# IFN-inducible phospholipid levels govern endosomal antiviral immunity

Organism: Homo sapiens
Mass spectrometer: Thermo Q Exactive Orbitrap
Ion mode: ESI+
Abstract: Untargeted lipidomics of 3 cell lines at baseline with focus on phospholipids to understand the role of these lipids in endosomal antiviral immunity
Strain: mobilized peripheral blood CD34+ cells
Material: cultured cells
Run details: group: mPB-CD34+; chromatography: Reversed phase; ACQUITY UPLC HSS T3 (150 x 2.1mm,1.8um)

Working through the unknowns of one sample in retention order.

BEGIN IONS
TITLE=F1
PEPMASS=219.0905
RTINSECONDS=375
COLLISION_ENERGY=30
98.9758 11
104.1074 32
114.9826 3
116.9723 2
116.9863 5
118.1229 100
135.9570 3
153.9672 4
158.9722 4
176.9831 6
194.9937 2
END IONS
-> Fragments with one fitting formula: 118.1229 C6H16NO+, 104.1074 C5H14NO+. The spectrum may be mixed.

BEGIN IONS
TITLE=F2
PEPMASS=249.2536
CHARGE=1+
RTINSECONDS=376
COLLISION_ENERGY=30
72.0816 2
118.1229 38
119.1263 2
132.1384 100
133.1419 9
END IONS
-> Fragments with one fitting formula: 132.1384 C7H18NO+, 118.1229 C6H16NO+.

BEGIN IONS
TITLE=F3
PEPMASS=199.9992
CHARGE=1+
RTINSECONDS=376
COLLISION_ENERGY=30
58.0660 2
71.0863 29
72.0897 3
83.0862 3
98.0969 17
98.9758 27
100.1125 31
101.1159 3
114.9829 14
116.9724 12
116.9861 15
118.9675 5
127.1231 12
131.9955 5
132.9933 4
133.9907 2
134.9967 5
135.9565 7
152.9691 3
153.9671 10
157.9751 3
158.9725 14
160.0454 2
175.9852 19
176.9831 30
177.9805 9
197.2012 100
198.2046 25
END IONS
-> No annotation. The spectrum may be mixed.

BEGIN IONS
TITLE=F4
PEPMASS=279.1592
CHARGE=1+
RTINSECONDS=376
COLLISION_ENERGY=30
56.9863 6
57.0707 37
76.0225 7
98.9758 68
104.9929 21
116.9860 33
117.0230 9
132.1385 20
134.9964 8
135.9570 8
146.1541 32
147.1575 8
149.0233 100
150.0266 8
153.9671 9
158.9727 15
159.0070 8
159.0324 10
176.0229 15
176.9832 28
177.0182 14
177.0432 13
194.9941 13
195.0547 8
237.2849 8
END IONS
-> Ion formula C16H23O4+; adduct and structure open. This scan alone may not settle the call. Some main peaks are unassigned, so the spectrum may be mixed.

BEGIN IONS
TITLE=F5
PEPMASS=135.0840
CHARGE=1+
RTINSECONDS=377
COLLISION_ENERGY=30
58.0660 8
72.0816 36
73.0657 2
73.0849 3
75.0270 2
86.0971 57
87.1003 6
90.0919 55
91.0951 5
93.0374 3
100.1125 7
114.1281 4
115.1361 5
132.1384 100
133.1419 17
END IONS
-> Fragments with one fitting formula: 72.0816 C4H10N+.

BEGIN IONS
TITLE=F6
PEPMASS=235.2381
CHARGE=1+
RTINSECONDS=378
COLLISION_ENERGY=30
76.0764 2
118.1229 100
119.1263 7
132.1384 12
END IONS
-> Tentative composition C12H31N2O2+. This spectrum alone may not be enough to confirm it.
Peak formulas, by exact mass: m/z 118.1229 C6H16NO+; m/z 132.1384 C7H18NO+

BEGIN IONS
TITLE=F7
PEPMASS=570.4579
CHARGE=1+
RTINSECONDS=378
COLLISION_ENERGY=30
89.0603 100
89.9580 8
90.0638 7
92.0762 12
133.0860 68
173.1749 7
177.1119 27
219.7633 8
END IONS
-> Tentative composition C29H64NO9+. This spectrum alone may not be enough to confirm it.
Peak formulas, by exact mass: m/z 89.0603 C4H9O2+; m/z 133.0860 C6H13O3+; m/z 177.1119 C8H17O4+

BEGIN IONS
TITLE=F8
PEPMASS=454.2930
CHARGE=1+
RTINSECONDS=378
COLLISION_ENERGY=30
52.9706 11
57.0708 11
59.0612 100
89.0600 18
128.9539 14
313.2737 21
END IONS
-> Tentative composition C21H45NO7P+. Some main peaks are unassigned, so the spectrum may be mixed.

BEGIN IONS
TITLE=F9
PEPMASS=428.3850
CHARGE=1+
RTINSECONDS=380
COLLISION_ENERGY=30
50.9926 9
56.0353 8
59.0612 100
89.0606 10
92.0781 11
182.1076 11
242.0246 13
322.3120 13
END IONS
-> Formula candidates: C24H50N3O3+ (score 0.47, explains 51%). Fragments with one fitting formula: 89.0606 C4H9O2+, 59.0612 C2H7N2+.

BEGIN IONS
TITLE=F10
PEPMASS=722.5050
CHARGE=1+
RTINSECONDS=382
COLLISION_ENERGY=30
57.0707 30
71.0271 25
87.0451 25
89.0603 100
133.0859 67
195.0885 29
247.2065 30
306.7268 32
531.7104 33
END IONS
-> Tentative composition C37H72NO12+.
Peak formulas, by exact mass: m/z 57.0707 C4H9+; m/z 87.0451 C4H7O2+; m/z 89.0603 C4H9O2+; m/z 133.0859 C6H13O3+; m/z 247.2065 C17H27O+
Chance of each structure for C37H68O12 [M+NH4]+: 0.25 CCCCCCCCCc1ccc(OCCOCCOCCOCCOCCOCCOCCOCCOCCOCCOCCO)cc1; 0.75 something else

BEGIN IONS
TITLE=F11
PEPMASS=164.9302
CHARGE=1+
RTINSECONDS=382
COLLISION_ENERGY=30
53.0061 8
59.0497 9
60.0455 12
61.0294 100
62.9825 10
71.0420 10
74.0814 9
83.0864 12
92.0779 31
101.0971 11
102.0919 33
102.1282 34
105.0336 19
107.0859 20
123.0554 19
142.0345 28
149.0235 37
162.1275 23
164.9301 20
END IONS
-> Unassigned. The spectrum may be mixed.

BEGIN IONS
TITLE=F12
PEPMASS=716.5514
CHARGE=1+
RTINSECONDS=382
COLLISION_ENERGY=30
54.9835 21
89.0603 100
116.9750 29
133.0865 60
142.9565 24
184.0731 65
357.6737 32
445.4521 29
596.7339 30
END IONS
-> Fragments with one fitting formula: 133.0865 C6H13O3+, 89.0603 C4H9O2+.

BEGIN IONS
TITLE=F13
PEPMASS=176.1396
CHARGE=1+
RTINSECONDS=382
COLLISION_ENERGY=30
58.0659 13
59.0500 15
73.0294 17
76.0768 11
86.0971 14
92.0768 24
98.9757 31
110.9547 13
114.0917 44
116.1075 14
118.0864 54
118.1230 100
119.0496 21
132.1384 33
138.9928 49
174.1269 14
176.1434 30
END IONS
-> Fragments with one fitting formula: 132.1384 C7H18NO+, 118.1230 C6H16NO+, 118.0864 C5H12NO2+, 116.1075 C6H14NO+, 114.0917 C6H12NO+, 86.0971 C5H12N+, 59.0500 C3H7O+, 58.0659 C3H8N+.

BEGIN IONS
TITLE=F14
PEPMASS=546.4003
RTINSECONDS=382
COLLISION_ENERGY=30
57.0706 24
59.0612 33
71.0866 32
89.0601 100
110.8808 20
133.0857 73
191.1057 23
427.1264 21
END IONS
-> Tentative composition C29H56NO8+. This spectrum alone may not be enough to confirm it.
Peak formulas, by exact mass: m/z 57.0706 C4H9+; m/z 71.0866 C5H11+
Chance of each structure for C29H52O8 [M+NH4]+: 0.30 CCCCCCC(C)(C)c1ccc(OCCOCCOCCOCCOCCOCCOCCO)cc1; 0.06 CCCCCCCCCc1ccc(OCCOCCOCCOCCOCCOCCOCCO)cc1; 0.03 CCCCCC(C)(CC)c1ccc(OCCOCCOCCOCCOCCOCCOCCO)cc1; 0.61 something else

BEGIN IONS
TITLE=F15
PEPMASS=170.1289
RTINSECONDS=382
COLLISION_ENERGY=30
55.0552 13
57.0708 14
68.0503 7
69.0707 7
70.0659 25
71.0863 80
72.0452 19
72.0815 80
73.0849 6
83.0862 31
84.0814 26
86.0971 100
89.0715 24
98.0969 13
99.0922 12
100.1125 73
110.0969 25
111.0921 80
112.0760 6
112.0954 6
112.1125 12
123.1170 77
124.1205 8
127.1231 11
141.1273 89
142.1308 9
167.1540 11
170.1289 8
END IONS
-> Tentative composition C8H16N3O+. The spectrum may be mixed.
Peak formulas, by exact mass: m/z 55.0552 C4H7+; m/z 57.0708 C4H9+; m/z 68.0503 C4H6N+; m/z 69.0707 C5H9+; m/z 70.0659 C4H8N+; m/z 71.0863 C5H11+ (loss of C3H5N3O); m/z 72.0452 C3H6NO+ (loss of C5H10N2); m/z 72.0815 C4H10N+ (loss of C4H6N2O); m/z 83.0862 C6H11+ (loss of C2H5N3O); m/z 84.0814 C5H10N+ (loss of C3H6N2O); m/z 86.0971 C5H12N+ (loss of C3H4N2O); m/z 89.0715 C3H9N2O+ (loss of C5H7N); m/z 98.0969 C6H12N+ (loss of C2H4N2O); m/z 99.0922 C5H11N2+ (loss of C3H5NO); m/z 100.1125 C6H14N+ (loss of C2H2N2O); m/z 110.0969 C7H12N+ (loss of CH4N2O); m/z 111.0921 C6H11N2+ (loss of C2H5NO); m/z 112.0760 C6H10NO+ (loss of C2H6N2); m/z 112.1125 C7H14N+ (loss of CH2N2O); m/z 127.1231 C7H15N2+ (loss of HNCO); m/z 170.1289 C8H16N3O+ (precursor)

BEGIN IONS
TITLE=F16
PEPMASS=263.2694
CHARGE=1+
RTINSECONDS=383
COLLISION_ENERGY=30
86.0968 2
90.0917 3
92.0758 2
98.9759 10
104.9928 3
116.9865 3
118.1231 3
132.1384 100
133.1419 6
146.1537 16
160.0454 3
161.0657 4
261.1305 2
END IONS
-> C14H35N2O2+; most likely C7H17NO as [2M+H]+. No structure assigned. Likely class: Organonitrogen compounds. Another ion of the same compound would help confirm this.
Peak formulas, by exact mass: m/z 132.1384 C7H18NO+; m/z 146.1537 C8H20NO+

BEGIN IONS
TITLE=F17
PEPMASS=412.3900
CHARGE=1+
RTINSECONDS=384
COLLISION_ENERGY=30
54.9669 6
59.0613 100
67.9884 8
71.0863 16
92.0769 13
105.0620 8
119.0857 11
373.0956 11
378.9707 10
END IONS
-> Fragments with one fitting formula: 119.0857 C9H11+, 71.0863 C5H11+.

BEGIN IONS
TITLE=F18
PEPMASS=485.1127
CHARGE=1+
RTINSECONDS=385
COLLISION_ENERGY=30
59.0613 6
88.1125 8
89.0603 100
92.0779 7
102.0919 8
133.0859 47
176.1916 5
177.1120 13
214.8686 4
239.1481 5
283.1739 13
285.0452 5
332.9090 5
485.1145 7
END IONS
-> Fragments with one fitting formula: 102.0919 C5H12NO+, 89.0603 C4H9O2+, 88.1125 C5H14N+.

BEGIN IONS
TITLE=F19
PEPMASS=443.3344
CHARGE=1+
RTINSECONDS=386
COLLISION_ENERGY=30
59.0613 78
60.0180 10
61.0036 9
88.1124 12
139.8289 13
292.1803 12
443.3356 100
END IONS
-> Ion formula C23H48NaO6+; adduct and structure open. Another ion of the same compound would help confirm this. Some main peaks are unassigned, so the spectrum may be mixed.
